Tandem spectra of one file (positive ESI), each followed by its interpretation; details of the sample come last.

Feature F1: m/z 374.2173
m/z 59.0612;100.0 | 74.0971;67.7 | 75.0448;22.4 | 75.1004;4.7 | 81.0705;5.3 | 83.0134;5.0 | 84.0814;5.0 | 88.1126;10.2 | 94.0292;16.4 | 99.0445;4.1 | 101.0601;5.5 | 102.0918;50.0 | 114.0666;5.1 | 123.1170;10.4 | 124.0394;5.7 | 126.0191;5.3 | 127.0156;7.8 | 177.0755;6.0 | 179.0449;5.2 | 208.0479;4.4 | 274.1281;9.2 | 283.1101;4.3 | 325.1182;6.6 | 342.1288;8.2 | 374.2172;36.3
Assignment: Best ion formula, uncertain: C18H32NO7+. A better scan would help confirm this. It comes off at 46 s.
Peak formulas, by exact mass: 74.0971 C4H12N+ | 75.0448 C3H7O2+ | 81.0705 C6H9+ | 83.0134 C4H3O2+ | 84.0814 C5H10N+ | 88.1126 C5H14N+ | 94.0292 C5H4NO+ | 99.0445 C5H7O2+ | 101.0601 C5H9O2+ | 102.0918 C5H12NO+ | 123.1170 C9H15+ | 124.0394 C6H6NO2+ | 126.0191 C5H4NO3+ | 177.0755 C7H13O5+ | 274.1281 C12H20NO6+ | 374.2172 C18H32NO7+ (precursor)

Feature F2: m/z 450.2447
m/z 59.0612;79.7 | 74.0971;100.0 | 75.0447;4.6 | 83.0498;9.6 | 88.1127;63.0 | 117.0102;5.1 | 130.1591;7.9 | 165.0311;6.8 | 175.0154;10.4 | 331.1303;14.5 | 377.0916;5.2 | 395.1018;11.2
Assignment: Fragments with one fitting formula: 130.1591 C8H20N+, 88.1127 C5H14N+, 74.0971 C4H12N+, 59.0612 C2H7N2+. It comes off at 46 s.

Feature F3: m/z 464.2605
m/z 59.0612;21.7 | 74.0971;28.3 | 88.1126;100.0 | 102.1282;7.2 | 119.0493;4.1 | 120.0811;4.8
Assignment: Fragments with one fitting formula: 102.1282 C6H16N+, 88.1126 C5H14N+, 74.0971 C4H12N+, 59.0612 C2H7N2+. Candidate ion formulas, none certain: C20H38N3O9+ (score 0.10, explains 94%). It comes off at 46 s.

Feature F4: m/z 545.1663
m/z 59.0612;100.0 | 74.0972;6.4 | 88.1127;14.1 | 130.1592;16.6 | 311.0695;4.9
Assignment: Fragments with one fitting formula: 130.1592 C8H20N+, 88.1127 C5H14N+, 74.0972 C4H12N+, 59.0612 C2H7N2+. It comes off at 47 s.

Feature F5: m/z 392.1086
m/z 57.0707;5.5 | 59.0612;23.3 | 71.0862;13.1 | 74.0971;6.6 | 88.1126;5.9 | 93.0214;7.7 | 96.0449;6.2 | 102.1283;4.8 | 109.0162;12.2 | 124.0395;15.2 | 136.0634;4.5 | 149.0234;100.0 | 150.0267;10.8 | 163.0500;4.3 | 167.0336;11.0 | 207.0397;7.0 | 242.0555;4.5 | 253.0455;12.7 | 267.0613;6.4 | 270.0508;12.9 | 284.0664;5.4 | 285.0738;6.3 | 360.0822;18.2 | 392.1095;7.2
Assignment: Neutral losses: CH4O to 360.0822. Fragments with one fitting formula: 88.1126 C5H14N+, 74.0971 C4H12N+, 71.0862 C5H11+, 59.0612 C2H7N2+, 57.0707 C4H9+. Candidate ion formulas, none certain: C17H18N3O8+ (score 0.37, explains 100%). It comes off at 48 s.

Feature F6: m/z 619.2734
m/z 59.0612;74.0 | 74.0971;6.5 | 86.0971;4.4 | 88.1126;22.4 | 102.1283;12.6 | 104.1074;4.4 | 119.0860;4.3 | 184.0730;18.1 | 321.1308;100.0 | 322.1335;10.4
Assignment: Fragments with one fitting formula: 102.1283 C6H16N+, 88.1126 C5H14N+, 74.0971 C4H12N+, 59.0612 C2H7N2+. It comes off at 48 s.

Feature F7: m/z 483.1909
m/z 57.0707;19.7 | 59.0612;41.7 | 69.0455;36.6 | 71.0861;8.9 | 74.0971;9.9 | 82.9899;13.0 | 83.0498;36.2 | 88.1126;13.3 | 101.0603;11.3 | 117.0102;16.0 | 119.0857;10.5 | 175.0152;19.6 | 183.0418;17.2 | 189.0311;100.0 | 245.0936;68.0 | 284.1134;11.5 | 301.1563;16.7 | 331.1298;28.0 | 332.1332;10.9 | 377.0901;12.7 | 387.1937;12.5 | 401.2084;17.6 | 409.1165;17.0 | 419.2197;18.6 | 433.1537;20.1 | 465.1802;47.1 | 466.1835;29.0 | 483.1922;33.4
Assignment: Neutral losses: H2O to 465.1802. Fragments with one fitting formula: 119.0857 C9H11+, 88.1126 C5H14N+, 74.0971 C4H12N+, 71.0861 C5H11+, 69.0455 C3H5N2+, 59.0612 C2H7N2+, 57.0707 C4H9+. It comes off at 49 s.

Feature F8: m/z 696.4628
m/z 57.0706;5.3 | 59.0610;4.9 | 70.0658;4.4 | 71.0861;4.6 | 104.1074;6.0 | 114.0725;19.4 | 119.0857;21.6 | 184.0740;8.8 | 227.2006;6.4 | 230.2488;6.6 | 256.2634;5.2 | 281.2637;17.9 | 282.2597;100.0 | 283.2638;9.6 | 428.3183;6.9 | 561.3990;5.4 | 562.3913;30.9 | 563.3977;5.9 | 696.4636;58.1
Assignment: Fragments with one fitting formula: 119.0857 C9H11+, 104.1074 C5H14NO+, 57.0706 C4H9+. It comes off at 58 s.

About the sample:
Sample origin: Homo sapiens
Sample: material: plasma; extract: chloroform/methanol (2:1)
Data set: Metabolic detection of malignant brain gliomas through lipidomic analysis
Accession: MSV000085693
